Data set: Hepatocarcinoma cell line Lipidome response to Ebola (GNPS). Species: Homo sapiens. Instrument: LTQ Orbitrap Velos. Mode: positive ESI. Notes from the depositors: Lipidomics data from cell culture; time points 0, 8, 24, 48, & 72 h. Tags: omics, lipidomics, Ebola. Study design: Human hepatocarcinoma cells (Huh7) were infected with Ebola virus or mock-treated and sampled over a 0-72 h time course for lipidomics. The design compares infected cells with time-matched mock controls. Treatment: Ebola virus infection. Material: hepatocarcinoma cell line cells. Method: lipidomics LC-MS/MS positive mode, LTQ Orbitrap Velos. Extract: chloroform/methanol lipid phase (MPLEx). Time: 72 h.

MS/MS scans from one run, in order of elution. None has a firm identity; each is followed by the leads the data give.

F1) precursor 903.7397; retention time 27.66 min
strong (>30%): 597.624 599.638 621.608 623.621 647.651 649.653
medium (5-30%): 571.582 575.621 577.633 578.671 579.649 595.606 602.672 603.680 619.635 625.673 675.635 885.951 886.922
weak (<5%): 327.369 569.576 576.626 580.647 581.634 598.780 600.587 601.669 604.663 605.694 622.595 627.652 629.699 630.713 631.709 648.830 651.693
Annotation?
Composition C57H100NaO6+; not identified further. This scan alone may not settle the call.

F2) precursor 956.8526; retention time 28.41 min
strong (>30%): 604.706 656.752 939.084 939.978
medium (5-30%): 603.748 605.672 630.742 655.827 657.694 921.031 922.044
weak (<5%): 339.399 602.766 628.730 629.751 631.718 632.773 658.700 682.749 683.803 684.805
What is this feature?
Tentative composition C61H112NO6+. What was isolated is the M+2 isotope of that ion.

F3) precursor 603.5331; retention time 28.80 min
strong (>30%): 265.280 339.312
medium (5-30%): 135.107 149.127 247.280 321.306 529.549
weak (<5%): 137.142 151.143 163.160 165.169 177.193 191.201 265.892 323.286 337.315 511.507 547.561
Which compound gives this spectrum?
Tentative composition C39H71O4+. Some main peaks are unassigned, so the spectrum may be mixed.
